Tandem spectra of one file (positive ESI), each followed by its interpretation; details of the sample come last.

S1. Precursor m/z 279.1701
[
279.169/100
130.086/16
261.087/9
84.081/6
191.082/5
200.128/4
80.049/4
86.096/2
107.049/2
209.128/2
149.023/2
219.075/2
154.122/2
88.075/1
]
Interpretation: Best ion formula, uncertain: C15H23N2O3+. Class: Carboxylic acids and derivatives. (p = 0.78). Retention 437 s.
Peaks: 80.049 = C5H6N+ | 84.081 = C5H10N+ | 86.096 = C5H12N+ | 88.075 = C4H10NO+ | 107.049 = C7H7O+ | 130.086 = C6H12NO2+ | 149.023 = C8H5O3+ | 154.122 = C9H16NO+ | 191.082 = C10H11N2O2+ (C5H12O lost) | 200.128 = C10H18NO3+ (C5H5N lost) | 209.128 = C11H17N2O2+ (C4H6O lost) | 279.169 = C15H23N2O3+ precursor

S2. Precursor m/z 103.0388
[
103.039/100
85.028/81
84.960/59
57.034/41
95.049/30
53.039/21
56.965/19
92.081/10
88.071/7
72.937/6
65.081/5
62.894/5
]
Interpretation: The ion is C4H7O3+. A better scan would help confirm this. Retention 438 s.

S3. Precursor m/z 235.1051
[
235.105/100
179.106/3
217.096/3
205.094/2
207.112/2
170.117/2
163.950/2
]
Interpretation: The ion is C10H16N2NaO3+. This ion alone may not settle the call. Retention 440 s.

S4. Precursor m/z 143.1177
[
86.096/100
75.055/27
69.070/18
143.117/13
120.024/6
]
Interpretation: Likely formula C7H14N2O ([M+H]+, ion C7H15N2O+). Class: Carboxylic acids and derivatives. (p = 0.85). Retention 442 s.
Peaks: 69.070 = C5H9+ (C2H6N2O lost) | 75.055 = C2H7N2O+ (C5H8 lost) | 86.096 = C5H12N+ (C2H3NO lost) | 143.117 = C7H15N2O+ precursor

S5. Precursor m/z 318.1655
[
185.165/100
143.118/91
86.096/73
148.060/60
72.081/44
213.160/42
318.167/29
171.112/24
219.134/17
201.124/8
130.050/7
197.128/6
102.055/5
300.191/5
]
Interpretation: Tentatively Leu-Gly-Glu, CC(C)CC(N)C(=O)NCC(=O)NC(CCC(=O)O)C(=O)O or a related isomer (C13H23N3O6, [M+H]+). (p = 0.51). Retention 445 s.
Peaks: 72.081 = C4H10N+ | 86.096 = C5H12N+ | 102.055 = C4H8NO2+ | 130.050 = C5H8NO3+ | 143.118 = C7H15N2O+ | 148.060 = C5H10NO4+ | 171.112 = C8H15N2O2+ | 185.165 = C10H21N2O+ | 197.128 = C10H17N2O2+ | 201.124 = C9H17N2O3+ | 213.160 = C11H21N2O2+ | 219.134 = C9H19N2O4+ (C4H5NO2 lost) | 318.167 = C13H24N3O6+ precursor

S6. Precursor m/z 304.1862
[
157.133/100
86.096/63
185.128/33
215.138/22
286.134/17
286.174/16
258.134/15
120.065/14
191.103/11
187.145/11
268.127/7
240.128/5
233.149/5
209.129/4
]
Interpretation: Likely formula C13H25N3O5 ([M+H]+, ion C13H26N3O5+). (p = 0.93). Retention 446 s.
Possible structures for C13H25N3O5 [M+H]+ (probability): 23% Ile-Ala-Thr, CCC(C)C(N)C(=O)NC(C)C(=O)NC(C(=O)O)C(C)O | 4% Ile-Thr-Ala, CCC(C)C(N)C(=O)NC(C(=O)NC(C)C(=O)O)C(C)O | 73% something else
Peaks: 86.096 = C5H12N+ | 120.065 = C4H10NO3+ | 157.133 = C8H17N2O+ | 185.128 = C9H17N2O2+ | 187.145 = C9H19N2O2+ | 191.103 = C7H15N2O4+ | 209.129 = C11H17N2O2+ (C2H9NO3 lost) | 215.138 = C10H19N2O3+ (C3H7NO2 lost) | 233.149 = C10H21N2O4+ (C3H5NO lost) | 258.134 = C12H20NO5+ (CH6N2 lost)

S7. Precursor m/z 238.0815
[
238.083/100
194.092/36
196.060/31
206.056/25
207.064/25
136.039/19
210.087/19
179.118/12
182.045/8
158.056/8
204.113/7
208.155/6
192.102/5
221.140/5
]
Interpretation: Best ion formula, uncertain: C10H12N3O4+. A better scan would help confirm this. (p = 0.78). Retention 446 s.
Peaks: 136.039 = C7H6NO2+ | 158.056 = C5H8N3O3+ (C5H4O lost) | 182.045 = C8H8NO4+ (C2H4N2 lost) | 194.092 = C9H12N3O2+ (CO2 lost) | 196.060 = C9H10NO4+ (CH2N2 lost) | 206.056 = C9H8N3O3+ (CH4O lost) | 207.064 = C9H9N3O3+• | 210.087 = C9H12N3O3+ (CO lost) | 238.083 = C10H12N3O4+ precursor

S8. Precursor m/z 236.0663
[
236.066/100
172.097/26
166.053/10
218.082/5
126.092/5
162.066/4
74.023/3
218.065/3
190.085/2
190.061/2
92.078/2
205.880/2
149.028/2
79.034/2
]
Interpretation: Best ion formula, uncertain: C10H10N3O4+. This spectrum alone may not be enough to confirm it. Retention 449 s.

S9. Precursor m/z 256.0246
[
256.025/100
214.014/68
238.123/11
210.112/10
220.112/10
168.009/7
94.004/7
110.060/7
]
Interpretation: Likely formula C8H11NO5S ([M+Na]+, ion C8H11NNaO5S+). (p = 0.70). Retention 449 s.
Possible structures for C8H11NO5S [M+Na]+ (probability): 18% Sulbactam, CC1(C)C(C(=O)O)N2C(=O)CC2S1(=O)=O | 82% something else
Peaks: 110.060 = C6H8NO+ | 168.009 = C5H7NNaO2S+ (C3H4O3 lost) | 214.014 = C6H9NNaO4S+ (C2H2O lost) | 256.025 = C8H11NNaO5S+ precursor

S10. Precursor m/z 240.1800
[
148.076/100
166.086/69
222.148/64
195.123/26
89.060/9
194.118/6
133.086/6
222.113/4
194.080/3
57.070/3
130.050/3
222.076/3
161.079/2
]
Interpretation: The ion is C10H26NO5+. A better scan would help confirm this. Some main peaks are unassigned, so the spectrum may be mixed. Retention 449 s.

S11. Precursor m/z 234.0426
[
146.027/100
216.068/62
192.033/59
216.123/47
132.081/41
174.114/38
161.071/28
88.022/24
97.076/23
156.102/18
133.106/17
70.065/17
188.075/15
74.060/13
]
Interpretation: Likely formula C8H11NO5S ([M+H]+, ion C8H12NO5S+). Retention 449 s.

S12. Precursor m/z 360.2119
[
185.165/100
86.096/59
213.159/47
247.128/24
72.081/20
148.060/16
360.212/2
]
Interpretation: Tentatively Ile-Val-Glu, CCC(C)C(N)C(=O)NC(C(=O)NC(CCC(=O)O)C(=O)O)C(C)C or a related isomer (C16H29N3O6, [M+H]+). (p = 0.51). Retention 451 s.
Possible structures for C16H29N3O6 [M+H]+ (probability): 18% Leu-Val-Glu, CC(C)CC(N)C(=O)NC(C(=O)NC(CCC(=O)O)C(=O)O)C(C)C | 9% Ile-Val-Glu, CCC(C)C(N)C(=O)NC(C(=O)NC(CCC(=O)O)C(=O)O)C(C)C | 4% Val-Leu-Glu, CC(C)CC(NC(=O)C(N)C(C)C)C(=O)NC(CCC(=O)O)C(=O)O | 69% something else
Peaks: 72.081 = C4H10N+ | 86.096 = C5H12N+ | 148.060 = C5H10NO4+ | 185.165 = C10H21N2O+ | 213.159 = C11H21N2O2+ | 247.128 = C10H19N2O5+ | 360.212 = C16H30N3O6+ precursor

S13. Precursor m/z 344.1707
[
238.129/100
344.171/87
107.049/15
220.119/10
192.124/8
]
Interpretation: Small ions: 107.049 C7H7O+. Retention 452 s.

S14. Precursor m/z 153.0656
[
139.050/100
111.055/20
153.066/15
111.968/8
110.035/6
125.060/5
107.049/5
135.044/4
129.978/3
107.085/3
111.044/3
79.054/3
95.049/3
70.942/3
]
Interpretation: Tentatively methyl 5-aminopyridine-2-carboxylate, COC(=O)c1ccc(N)cn1 (C7H8N2O2, [M+H]+). (p = 0.53). Retention 453 s.
Possible structures for C7H8N2O2 [M+H]+ (probability): 53% methyl 5-aminopyridine-2-carboxylate, COC(=O)c1ccc(N)cn1 | 47% something else
Peaks: 111.055 = C5H7N2O+ (C2H2O lost) | 139.050 = C6H7N2O2+ (CH2 lost) | 153.066 = C7H9N2O2+ precursor

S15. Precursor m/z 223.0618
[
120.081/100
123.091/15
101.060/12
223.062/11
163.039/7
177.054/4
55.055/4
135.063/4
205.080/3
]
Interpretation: Small ions: 123.091 C7H11N2+, 120.081 C8H10N+, 101.060 C5H9O2+. Commonly read as 120.081 (phenylalanine immonium), though other structures fit. Retention 454 s.

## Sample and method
Sample origin: Homo sapiens
Treatment: omnivore diet
Material: stool
Extract: lyophilized
Method: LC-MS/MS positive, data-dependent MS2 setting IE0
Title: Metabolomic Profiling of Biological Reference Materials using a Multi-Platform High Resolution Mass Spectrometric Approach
